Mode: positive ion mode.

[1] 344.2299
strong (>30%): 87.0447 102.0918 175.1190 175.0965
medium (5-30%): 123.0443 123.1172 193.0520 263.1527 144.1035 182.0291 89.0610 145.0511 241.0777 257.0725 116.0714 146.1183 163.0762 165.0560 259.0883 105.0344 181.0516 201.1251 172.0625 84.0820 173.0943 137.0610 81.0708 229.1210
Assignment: By mass alone: 146.1183 C7H16NO2+, 123.1172 C9H15+, 123.0443 C7H7O2+, 102.0918 C5H12NO+, 87.0447 C4H7O2+. Elutes at 1.4 min.

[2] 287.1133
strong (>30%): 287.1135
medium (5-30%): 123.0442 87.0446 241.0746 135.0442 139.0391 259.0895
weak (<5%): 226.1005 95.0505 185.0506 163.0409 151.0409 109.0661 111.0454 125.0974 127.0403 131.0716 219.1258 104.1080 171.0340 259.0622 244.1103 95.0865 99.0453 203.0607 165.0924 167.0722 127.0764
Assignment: Tentative composition C13H19O7+. Elutes at 1.4 min.

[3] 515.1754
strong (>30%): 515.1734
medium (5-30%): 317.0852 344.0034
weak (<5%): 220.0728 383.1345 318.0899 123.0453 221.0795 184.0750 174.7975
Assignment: Tentative composition C21H32NaO13+. This scan alone may not settle the call. Elutes at 1.4 min.
Annotated peaks: 220.0728: C12H12O4+•; 221.0795: C10H14NaO4+; 317.0852: C11H18NaO9+; 383.1345: C18H23O9+; 515.1734: precursor

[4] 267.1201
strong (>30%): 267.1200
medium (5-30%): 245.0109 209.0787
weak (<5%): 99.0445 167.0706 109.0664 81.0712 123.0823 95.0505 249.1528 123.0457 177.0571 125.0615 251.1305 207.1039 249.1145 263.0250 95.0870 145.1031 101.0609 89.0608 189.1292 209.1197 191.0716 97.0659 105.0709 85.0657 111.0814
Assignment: Tentative composition C12H20NaO5+. Elutes at 1.4 min.

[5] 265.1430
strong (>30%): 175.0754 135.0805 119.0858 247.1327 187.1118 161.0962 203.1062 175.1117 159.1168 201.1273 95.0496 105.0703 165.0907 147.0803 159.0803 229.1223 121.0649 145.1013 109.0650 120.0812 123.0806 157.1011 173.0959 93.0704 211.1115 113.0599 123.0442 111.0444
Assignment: Losses from the precursor: H2O to 247.1327, 2 H2O to 229.1223, CH2O2 + H2O to 201.1273, C6H10O4 to 119.0858. By mass alone: 159.1168 C12H15+, 157.1011 C12H13+, 145.1013 C11H13+, 123.0442 C7H7O2+, 121.0649 C8H9O+, 120.0812 C8H10N+, 119.0858 C9H11+, 113.0599 C6H9O2+, 111.0444 C6H7O2+, 109.0650 C7H9O+, 105.0703 C8H9+, 95.0496 C6H7O+, 93.0704 C7H9+. Commonly read as 120.0812 (phenylalanine immonium), though other structures fit. Elutes at 1.5 min.

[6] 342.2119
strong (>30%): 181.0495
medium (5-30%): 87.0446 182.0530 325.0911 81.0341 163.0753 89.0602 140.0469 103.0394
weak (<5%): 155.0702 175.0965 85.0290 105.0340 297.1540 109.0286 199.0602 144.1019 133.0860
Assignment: Tentative composition C14H32NO8+. Elutes at 1.5 min.
Annotated peaks: 81.0341: C5H5O+; 85.0290: C4H5O2+; 87.0446: C4H7O2+; 89.0602: C4H9O2+; 103.0394: C4H7O3+; 105.0340: C7H5O+; 109.0286: C6H5O2+; 155.0702: C8H11O3+; 163.0753: C10H11O2+; 175.0965: C8H15O4+; 181.0495: C9H9O4+; 297.1540: C12H25O8+ (C2H7N lost)

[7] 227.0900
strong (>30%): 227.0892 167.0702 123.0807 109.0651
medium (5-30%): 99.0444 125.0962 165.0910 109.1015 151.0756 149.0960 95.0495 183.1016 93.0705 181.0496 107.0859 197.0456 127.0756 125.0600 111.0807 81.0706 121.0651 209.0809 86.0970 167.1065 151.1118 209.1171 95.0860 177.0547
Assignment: By mass alone: 151.1118 C10H15O+, 151.0756 C9H11O2+, 127.0756 C7H11O2+, 125.0600 C7H9O2+, 121.0651 C8H9O+, 111.0807 C7H11O+, 109.1015 C8H13+, 109.0651 C7H9O+, 107.0859 C8H11+, 99.0444 C5H7O2+, 95.0860 C7H11+, 95.0495 C6H7O+. Elutes at 1.5 min.

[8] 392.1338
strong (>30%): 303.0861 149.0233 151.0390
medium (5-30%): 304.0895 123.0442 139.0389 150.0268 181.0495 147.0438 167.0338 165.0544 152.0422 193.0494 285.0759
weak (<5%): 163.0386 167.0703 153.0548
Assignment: Likely formula C19H18O8 ([M+NH4]+, ion C19H22NO8+). Elutes at 1.5 min.
Annotated peaks: 123.0442: C7H7O2+; 139.0389: C7H7O3+; 147.0438: C9H7O2+; 149.0233: C8H5O3+; 151.0390: C8H7O3+; 163.0386: C9H7O3+; 165.0544: C9H9O3+; 167.0338: C8H7O4+; 181.0495: C9H9O4+; 193.0494: C10H9O4+; 285.0759: C16H13O5+; 303.0861: C16H15O6+ (C3H7NO2 lost)

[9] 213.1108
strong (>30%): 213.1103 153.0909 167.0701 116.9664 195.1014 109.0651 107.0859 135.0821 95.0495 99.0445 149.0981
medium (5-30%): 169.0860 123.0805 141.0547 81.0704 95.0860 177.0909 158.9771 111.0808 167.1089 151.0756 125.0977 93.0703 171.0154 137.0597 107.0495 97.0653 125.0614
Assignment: Losses from the precursor: H2O to 195.1014, 2 H2O to 177.0909, C2H6O to 167.0701, C2H4O2 to 153.0909. By mass alone: 151.0756 C9H11O2+, 141.0547 C7H9O3+, 111.0808 C7H11O+, 109.0651 C7H9O+, 107.0859 C8H11+, 107.0495 C7H7O+, 99.0445 C5H7O2+, 97.0653 C6H9O+, 95.0860 C7H11+, 95.0495 C6H7O+, 93.0703 C7H9+, 81.0704 C6H9+. Elutes at 1.6 min.

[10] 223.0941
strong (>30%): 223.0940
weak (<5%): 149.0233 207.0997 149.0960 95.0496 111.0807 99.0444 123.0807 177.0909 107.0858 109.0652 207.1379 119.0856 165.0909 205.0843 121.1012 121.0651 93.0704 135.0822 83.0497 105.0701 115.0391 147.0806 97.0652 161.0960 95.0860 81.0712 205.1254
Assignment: Tentative composition C10H16NaO4+. Elutes at 1.6 min.
Annotated peaks: 83.0497: C5H7O+; 93.0704: C7H9+; 95.0496: C6H7O+; 95.0860: C7H11+; 97.0652: C6H9O+; 99.0444: C5H7O2+; 105.0701: C8H9+; 107.0858: C8H11+; 109.0652: C7H9O+; 111.0807: C7H11O+; 115.0391: C5H7O3+; 119.0856: C9H11+; 121.0651: C8H9O+; 147.0806: C10H11O+ (H5NaO3 lost); 165.0909: C10H13O2+ (H3NaO2 lost); 205.0843: C10H14NaO3+ (H2O lost); 223.0940: precursor

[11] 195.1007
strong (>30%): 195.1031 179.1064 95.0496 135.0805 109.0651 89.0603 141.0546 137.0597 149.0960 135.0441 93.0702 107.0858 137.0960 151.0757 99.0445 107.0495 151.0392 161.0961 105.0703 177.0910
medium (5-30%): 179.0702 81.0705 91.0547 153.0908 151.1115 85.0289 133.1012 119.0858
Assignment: Tentative composition C11H15O3+. This scan alone may not settle the call. Elutes at 1.6 min.
Annotated peaks: 81.0705: C6H9+; 85.0289: C4H5O2+; 91.0547: C7H7+; 93.0702: C7H9+; 95.0496: C6H7O+; 99.0445: C5H7O2+ (C6H8O lost); 105.0703: C8H9+ (C3H6O3 lost); 107.0495: C7H7O+ (C4H8O2 lost); 107.0858: C8H11+ (C3H4O3 lost); 109.0651: C7H9O+ (C4H6O2 lost); 119.0858: C9H11+ (C2H4O3 lost); 133.1012: C10H13+ (CH2O3 lost); 135.0441: C8H7O2+ (C3H8O lost); 137.0597: C8H9O2+ (C3H6O lost); 137.0960: C9H13O+ (C2H2O2 lost); 141.0546: C7H9O3+ (C4H6 lost); 151.0392: C8H7O3+ (C3H8 lost); 151.0757: C9H11O2+ (C2H4O lost); 151.1115: C10H15O+ (CO2 lost); 153.0908: C9H13O2+ (C2H2O lost); 177.0910: C11H13O2+ (H2O lost); 179.0702: C10H11O3+ (CH4 lost); 195.1031: precursor

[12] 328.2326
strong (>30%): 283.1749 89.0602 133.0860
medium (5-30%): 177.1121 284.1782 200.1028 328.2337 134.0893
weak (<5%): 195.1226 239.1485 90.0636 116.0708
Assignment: Tentatively CCOCCOCCOCCOCCOCCOCCO (C14H30O7, [M+NH4]+). Class: Organooxygen compounds. Elutes at 1.6 min.
Structure candidates for C14H30O7 [M+NH4]+, most likely first: CCOCCOCCOCCOCCOCCOCCO: 0.62; not listed: 0.38
Annotated peaks: 89.0602: C4H9O2+; 133.0860: C6H13O3+; 177.1121: C8H17O4+; 195.1226: C8H19O5+; 239.1485: C10H23O6+ (C4H11NO lost); 283.1749: C12H27O7+ (C2H7N lost); 328.2337: precursor

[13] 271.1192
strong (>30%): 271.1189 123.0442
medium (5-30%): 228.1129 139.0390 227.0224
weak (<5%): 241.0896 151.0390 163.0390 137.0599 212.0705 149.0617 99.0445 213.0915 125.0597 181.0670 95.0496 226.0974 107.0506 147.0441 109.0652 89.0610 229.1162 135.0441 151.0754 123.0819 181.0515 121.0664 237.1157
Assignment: Losses from the precursor: HNCO to 228.1129. By mass alone: 139.0390 C7H7O3+, 137.0599 C8H9O2+, 125.0597 C7H9O2+, 123.0442 C7H7O2+, 109.0652 C7H9O+, 99.0445 C5H7O2+, 95.0496 C6H7O+. Elutes at 1.6 min.

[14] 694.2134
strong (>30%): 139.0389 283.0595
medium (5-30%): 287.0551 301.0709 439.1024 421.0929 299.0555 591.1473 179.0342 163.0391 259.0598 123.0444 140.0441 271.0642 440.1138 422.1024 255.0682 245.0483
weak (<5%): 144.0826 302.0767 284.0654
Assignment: By mass alone: 139.0389 C7H7O3+, 123.0444 C7H7O2+. Elutes at 1.6 min.

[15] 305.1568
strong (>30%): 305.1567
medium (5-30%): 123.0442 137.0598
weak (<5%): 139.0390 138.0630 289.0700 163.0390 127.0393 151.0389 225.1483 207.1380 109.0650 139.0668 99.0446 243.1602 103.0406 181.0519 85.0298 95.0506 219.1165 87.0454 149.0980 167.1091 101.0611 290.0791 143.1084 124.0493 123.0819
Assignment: [M+Na]+ of C12H26O7, probably Hexaethylene glycol, OCCOCCOCCOCCOCCOCCO. Class: Organooxygen compounds. Another ion of the same compound would help confirm this. Elutes at 1.7 min.
Annotated peaks: 99.0446: C5H7O2+; 109.0650: C7H9O+; 123.0442: C7H7O2+; 127.0393: C6H7O3+; 137.0598: C8H9O2+; 139.0390: C7H7O3+; 305.1567: precursor

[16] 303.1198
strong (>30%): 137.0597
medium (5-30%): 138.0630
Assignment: Tentative formulas, best first: C10H24O8P+ (81% of fragment height); C15H20NaO5+ (81% of fragment height). Elutes at 1.7 min.

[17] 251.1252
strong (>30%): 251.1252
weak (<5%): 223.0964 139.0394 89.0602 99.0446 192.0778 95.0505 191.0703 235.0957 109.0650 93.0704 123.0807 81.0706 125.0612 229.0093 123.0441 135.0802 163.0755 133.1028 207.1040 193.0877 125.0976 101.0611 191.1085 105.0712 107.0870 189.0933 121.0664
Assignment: Likely formula C12H20O4 ([M+Na]+, ion C12H20NaO4+). Elutes at 1.7 min.

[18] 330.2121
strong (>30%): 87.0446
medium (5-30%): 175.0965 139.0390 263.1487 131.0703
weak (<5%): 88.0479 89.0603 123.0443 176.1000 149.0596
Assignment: Tentative composition C13H32NO8+. Another ion of the same compound would help confirm this. Elutes at 1.7 min.
Annotated peaks: 87.0446: C4H7O2+; 89.0603: C4H9O2+; 131.0703: C6H11O3+; 139.0390: C7H7O3+; 175.0965: C8H15O4+; 263.1487: C12H23O6+ (CH9NO2 lost)

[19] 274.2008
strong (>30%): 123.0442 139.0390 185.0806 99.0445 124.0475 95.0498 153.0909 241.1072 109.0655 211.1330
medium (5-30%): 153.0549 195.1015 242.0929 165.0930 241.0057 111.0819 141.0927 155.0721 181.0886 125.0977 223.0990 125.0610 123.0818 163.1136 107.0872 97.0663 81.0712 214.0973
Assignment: By mass alone: 99.0445 C5H7O2+. Elutes at 1.7 min.

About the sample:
Source given for the study: environmental samples
Mass spectrometer: Q-Exactive
Preparation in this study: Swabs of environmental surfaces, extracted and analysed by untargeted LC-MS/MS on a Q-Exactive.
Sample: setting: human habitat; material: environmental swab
Dataset: MS Human Habitat Group 2
Keywords: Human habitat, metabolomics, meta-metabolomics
